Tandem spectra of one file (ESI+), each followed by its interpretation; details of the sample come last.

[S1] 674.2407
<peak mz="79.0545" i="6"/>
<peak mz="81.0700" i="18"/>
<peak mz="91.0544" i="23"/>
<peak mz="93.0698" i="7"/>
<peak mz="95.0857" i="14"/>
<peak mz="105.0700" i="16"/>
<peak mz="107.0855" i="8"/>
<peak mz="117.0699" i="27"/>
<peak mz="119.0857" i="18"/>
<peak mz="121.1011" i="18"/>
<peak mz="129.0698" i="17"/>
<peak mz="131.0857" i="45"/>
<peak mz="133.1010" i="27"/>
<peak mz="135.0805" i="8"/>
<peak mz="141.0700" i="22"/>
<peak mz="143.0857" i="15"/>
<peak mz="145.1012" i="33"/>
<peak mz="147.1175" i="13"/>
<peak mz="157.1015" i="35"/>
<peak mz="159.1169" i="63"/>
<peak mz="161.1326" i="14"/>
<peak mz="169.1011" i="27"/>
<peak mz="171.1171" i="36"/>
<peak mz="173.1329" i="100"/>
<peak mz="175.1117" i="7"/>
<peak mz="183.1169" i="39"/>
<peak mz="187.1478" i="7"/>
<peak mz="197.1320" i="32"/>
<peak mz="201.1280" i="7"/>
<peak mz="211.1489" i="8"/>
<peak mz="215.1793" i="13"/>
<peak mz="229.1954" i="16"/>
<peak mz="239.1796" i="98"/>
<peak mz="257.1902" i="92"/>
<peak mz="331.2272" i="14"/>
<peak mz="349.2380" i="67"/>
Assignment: Fragments with one fitting formula: 173.1329 C13H17+, 171.1171 C13H15+, 169.1011 C13H13+, 161.1326 C12H17+, 159.1169 C12H15+, 157.1015 C12H13+, 147.1175 C11H15+, 145.1012 C11H13+, 143.0857 C11H11+, 141.0700 C11H9+, 135.0805 C9H11O+, 133.1010 C10H13+, 131.0857 C10H11+, 129.0698 C10H9+, 121.1011 C9H13+, 119.0857 C9H11+, 117.0699 C9H9+, 107.0855 C8H11+, 105.0700 C8H9+, 95.0857 C7H11+, 93.0698 C7H9+, 91.0544 C7H7+, 81.0700 C6H9+, 79.0545 C6H7+. RT = 9.2 min

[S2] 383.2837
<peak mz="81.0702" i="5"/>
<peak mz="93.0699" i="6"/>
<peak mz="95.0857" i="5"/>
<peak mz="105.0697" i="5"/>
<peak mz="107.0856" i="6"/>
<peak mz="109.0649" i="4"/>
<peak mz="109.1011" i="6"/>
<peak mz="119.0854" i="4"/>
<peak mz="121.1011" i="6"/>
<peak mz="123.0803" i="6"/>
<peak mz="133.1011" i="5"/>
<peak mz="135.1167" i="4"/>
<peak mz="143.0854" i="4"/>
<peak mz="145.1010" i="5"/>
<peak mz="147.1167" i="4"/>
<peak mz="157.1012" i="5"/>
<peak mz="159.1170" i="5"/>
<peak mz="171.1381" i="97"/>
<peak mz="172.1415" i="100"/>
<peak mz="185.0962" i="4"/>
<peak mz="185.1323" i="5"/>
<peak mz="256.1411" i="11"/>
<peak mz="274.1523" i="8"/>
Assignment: Tentative composition C18H40NO7+. What was isolated is the M+1 isotope of that ion. RT = 9.2 min

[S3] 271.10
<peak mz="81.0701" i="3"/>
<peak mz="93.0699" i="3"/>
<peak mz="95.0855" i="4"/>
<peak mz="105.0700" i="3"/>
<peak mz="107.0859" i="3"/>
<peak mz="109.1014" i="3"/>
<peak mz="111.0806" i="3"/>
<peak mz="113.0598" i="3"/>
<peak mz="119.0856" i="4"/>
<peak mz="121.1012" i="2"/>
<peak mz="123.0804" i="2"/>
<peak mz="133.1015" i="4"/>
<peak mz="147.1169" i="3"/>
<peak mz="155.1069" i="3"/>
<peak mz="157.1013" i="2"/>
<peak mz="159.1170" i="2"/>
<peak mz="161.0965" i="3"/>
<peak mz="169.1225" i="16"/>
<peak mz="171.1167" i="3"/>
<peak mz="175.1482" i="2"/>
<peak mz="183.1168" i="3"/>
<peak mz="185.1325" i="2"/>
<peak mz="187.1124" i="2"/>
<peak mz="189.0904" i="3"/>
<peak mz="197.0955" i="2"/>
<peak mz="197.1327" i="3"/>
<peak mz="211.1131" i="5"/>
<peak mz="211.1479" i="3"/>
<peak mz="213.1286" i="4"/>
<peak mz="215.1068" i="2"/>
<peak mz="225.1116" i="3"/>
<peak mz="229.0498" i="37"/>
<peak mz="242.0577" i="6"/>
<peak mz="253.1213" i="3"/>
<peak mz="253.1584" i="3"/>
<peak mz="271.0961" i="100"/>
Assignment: Fragments with one fitting formula: 169.1225 C10H17O2+, 159.1170 C12H15+, 157.1013 C12H13+, 155.1069 C9H15O2+, 147.1169 C11H15+, 133.1015 C10H13+, 123.0804 C8H11O+, 121.1012 C9H13+, 119.0856 C9H11+, 113.0598 C6H9O2+, 111.0806 C7H11O+, 109.1014 C8H13+, 107.0859 C8H11+, 105.0700 C8H9+, 95.0855 C7H11+, 93.0699 C7H9+, 81.0701 C6H9+. RT = 9.3 min

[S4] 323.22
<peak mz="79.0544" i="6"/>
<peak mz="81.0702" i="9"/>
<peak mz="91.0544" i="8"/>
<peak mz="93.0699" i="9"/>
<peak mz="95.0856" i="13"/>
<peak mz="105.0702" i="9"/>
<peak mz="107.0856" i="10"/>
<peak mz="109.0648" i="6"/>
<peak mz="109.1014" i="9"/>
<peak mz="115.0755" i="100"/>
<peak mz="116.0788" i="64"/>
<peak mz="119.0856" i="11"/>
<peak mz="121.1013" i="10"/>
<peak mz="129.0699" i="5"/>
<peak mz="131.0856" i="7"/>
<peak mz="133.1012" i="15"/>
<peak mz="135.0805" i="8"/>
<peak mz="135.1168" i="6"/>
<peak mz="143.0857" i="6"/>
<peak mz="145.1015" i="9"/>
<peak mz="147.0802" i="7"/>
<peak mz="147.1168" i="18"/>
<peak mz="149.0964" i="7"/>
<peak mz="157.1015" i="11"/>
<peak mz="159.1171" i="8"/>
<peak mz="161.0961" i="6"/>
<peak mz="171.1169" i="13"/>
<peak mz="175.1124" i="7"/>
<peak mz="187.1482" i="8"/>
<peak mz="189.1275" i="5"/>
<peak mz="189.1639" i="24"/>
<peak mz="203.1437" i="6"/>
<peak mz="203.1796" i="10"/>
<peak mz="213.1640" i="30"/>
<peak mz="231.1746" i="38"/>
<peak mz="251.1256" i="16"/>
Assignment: Fragments with one fitting formula: 159.1171 C12H15+, 149.0964 C10H13O+, 147.1168 C11H15+, 135.1168 C10H15+, 135.0805 C9H11O+, 133.1012 C10H13+, 131.0856 C10H11+, 121.1013 C9H13+, 119.0856 C9H11+, 115.0755 C6H11O2+, 109.1014 C8H13+, 109.0648 C7H9O+, 107.0856 C8H11+, 105.0702 C8H9+, 95.0856 C7H11+, 93.0699 C7H9+, 91.0544 C7H7+, 81.0702 C6H9+, 79.0544 C6H7+. RT = 9.4 min

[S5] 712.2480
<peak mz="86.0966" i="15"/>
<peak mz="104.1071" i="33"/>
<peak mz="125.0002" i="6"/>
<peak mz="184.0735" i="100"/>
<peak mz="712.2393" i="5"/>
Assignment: Fragments with one fitting formula: 104.1071 C5H14NO+, 86.0966 C5H12N+. RT = 9.5 min

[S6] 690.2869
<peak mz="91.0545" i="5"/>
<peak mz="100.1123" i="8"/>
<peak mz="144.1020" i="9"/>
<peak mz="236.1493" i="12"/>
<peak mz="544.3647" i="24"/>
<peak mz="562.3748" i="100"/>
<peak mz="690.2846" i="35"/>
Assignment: Fragments with one fitting formula: 144.1020 C7H14NO2+, 100.1123 C6H14N+. RT = 9.7 min

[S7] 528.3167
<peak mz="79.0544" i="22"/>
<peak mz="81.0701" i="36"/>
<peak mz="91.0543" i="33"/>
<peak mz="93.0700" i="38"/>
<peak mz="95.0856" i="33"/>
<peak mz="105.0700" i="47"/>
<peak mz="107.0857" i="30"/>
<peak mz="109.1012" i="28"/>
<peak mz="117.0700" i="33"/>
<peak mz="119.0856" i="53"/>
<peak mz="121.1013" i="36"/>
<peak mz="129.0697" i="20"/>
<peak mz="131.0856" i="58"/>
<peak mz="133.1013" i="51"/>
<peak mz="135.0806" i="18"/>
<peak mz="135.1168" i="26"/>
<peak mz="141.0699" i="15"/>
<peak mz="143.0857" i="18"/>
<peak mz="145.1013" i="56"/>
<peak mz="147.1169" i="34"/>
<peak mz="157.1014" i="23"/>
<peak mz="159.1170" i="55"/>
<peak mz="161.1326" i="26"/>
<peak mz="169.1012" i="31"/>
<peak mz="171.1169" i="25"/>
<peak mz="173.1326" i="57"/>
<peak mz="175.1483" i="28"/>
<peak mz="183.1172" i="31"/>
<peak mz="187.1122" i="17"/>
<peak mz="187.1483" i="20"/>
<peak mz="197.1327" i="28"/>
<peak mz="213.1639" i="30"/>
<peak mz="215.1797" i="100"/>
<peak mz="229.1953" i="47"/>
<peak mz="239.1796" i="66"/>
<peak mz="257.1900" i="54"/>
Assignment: Fragments with one fitting formula: 173.1326 C13H17+, 171.1169 C13H15+, 169.1012 C13H13+, 161.1326 C12H17+, 159.1170 C12H15+, 157.1014 C12H13+, 147.1169 C11H15+, 145.1013 C11H13+, 143.0857 C11H11+, 141.0699 C11H9+, 135.1168 C10H15+, 135.0806 C9H11O+, 133.1013 C10H13+, 131.0856 C10H11+, 129.0697 C10H9+, 121.1013 C9H13+, 119.0856 C9H11+, 117.0700 C9H9+, 109.1012 C8H13+, 107.0857 C8H11+, 105.0700 C8H9+, 95.0856 C7H11+, 93.0700 C7H9+, 91.0543 C7H7+, 81.0701 C6H9+, 79.0544 C6H7+. RT = 9.7 min

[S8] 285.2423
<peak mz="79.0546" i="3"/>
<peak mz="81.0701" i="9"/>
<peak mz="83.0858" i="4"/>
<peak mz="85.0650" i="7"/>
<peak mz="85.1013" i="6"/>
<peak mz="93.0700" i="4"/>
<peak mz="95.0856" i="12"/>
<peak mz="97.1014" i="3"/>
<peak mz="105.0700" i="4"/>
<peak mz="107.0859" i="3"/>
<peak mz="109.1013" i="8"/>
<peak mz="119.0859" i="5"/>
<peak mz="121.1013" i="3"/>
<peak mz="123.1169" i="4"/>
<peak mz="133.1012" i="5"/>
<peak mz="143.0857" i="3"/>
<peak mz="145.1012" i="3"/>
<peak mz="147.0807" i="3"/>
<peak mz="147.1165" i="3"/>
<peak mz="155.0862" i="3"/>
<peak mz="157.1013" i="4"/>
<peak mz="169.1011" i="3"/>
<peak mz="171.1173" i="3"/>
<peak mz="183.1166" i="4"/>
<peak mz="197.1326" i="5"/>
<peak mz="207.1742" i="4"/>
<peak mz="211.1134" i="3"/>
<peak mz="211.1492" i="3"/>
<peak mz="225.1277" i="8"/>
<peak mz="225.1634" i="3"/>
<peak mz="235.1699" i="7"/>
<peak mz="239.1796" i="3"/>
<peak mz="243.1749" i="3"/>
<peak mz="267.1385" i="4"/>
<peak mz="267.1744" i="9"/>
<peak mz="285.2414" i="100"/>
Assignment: Fragments with one fitting formula: 123.1169 C9H15+, 109.1013 C8H13+, 97.1014 C7H13+, 95.0856 C7H11+, 85.1013 C6H13+, 85.0650 C5H9O+, 83.0858 C6H11+, 81.0701 C6H9+, 79.0546 C6H7+. RT = 10.1 min

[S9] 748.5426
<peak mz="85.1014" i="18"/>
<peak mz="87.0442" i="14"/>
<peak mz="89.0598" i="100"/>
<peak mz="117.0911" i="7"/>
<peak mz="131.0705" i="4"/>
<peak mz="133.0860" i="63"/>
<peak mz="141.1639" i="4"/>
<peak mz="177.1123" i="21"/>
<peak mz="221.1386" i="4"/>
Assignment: Fragments with one fitting formula: 133.0860 C6H13O3+, 117.0911 C6H13O2+, 89.0598 C4H9O2+, 87.0442 C4H7O2+, 85.1014 C6H13+. RT = 10.2 min

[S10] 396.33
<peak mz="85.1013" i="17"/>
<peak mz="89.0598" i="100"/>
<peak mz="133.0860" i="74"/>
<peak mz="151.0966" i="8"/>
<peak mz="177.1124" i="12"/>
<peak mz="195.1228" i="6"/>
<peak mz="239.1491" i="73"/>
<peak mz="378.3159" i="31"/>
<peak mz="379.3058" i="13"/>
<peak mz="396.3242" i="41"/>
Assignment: Fragments with one fitting formula: 151.0966 C6H15O4+, 133.0860 C6H13O3+, 89.0598 C4H9O2+, 85.1013 C6H13+. RT = 10.3 min

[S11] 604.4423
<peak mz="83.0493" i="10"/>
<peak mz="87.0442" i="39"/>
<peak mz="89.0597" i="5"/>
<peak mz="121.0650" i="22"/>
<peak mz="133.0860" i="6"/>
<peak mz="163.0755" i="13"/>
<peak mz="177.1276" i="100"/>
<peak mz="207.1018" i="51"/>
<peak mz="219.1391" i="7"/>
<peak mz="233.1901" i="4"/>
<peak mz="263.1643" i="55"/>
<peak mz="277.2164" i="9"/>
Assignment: Fragments with one fitting formula: 133.0860 C6H13O3+, 121.0650 C8H9O+, 87.0442 C4H7O2+, 83.0493 C5H7O+. RT = 10.7 min

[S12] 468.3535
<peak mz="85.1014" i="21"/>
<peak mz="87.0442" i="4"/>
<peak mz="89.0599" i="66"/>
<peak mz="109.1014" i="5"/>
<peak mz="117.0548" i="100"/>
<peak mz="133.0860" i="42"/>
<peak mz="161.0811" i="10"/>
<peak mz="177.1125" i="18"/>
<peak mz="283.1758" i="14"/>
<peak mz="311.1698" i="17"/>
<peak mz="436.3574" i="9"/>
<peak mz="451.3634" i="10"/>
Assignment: Fragments with one fitting formula: 161.0811 C7H13O4+, 133.0860 C6H13O3+, 117.0548 C5H9O3+, 89.0599 C4H9O2+, 85.1014 C6H13+. RT = 10.7 min

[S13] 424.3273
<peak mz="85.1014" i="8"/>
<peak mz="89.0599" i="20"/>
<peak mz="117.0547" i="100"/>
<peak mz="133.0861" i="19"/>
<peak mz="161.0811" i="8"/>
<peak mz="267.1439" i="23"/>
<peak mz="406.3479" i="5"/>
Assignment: Fragments with one fitting formula: 161.0811 C7H13O4+, 133.0861 C6H13O3+, 117.0547 C5H9O3+, 89.0599 C4H9O2+, 85.1014 C6H13+. RT = 10.8 min

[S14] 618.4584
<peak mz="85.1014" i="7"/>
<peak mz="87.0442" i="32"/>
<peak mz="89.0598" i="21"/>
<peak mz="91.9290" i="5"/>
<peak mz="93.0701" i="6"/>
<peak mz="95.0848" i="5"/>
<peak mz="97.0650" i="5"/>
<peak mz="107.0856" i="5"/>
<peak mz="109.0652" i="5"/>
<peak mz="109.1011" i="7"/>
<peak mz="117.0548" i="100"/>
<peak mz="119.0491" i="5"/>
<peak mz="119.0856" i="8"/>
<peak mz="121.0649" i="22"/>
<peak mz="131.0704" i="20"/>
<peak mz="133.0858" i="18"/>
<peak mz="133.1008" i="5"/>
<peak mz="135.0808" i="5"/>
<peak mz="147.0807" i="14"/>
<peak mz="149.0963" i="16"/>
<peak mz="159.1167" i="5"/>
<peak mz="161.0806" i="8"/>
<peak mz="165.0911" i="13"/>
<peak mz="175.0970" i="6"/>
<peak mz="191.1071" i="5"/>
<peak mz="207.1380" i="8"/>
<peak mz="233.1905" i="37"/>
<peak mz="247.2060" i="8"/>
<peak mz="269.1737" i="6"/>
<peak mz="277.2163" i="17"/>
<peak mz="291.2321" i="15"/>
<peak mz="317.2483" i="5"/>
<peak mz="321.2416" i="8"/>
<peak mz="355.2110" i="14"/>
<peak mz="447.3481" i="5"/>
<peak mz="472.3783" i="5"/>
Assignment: Fragments with one fitting formula: 159.1167 C12H15+, 149.0963 C10H13O+, 135.0808 C9H11O+, 133.1008 C10H13+, 133.0858 C6H13O3+, 131.0704 C6H11O3+, 121.0649 C8H9O+, 119.0856 C9H11+, 117.0548 C5H9O3+, 109.1011 C8H13+, 109.0652 C7H9O+, 107.0856 C8H11+, 97.0650 C6H9O+, 93.0701 C7H9+, 89.0598 C4H9O2+, 87.0442 C4H7O2+, 85.1014 C6H13+. RT = 10.9 min

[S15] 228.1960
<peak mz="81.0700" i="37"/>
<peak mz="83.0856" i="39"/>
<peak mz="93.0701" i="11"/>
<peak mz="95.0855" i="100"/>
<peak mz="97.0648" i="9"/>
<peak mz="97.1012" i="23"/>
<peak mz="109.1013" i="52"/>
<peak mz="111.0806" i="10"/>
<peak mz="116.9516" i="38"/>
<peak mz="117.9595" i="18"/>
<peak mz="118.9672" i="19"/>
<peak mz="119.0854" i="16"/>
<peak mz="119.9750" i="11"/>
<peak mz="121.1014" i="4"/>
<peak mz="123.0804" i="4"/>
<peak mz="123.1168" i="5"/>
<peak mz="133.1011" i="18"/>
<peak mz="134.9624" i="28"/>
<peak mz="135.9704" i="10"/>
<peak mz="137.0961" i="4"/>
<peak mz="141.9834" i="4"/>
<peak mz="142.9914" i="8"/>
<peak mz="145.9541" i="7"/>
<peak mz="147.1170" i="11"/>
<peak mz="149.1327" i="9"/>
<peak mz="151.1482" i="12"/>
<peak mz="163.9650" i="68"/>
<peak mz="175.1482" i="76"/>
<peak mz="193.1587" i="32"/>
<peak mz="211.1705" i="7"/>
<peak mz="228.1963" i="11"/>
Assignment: Fragments with one fitting formula: 151.1482 C11H19+, 111.0806 C7H11O+, 109.1013 C8H13+, 97.1012 C7H13+, 97.0648 C6H9O+, 95.0855 C7H11+, 83.0856 C6H11+, 81.0700 C6H9+. RT = 11.2 min

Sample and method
Source given for the study: environmental samples
Acquired on: Q Exactive
Sample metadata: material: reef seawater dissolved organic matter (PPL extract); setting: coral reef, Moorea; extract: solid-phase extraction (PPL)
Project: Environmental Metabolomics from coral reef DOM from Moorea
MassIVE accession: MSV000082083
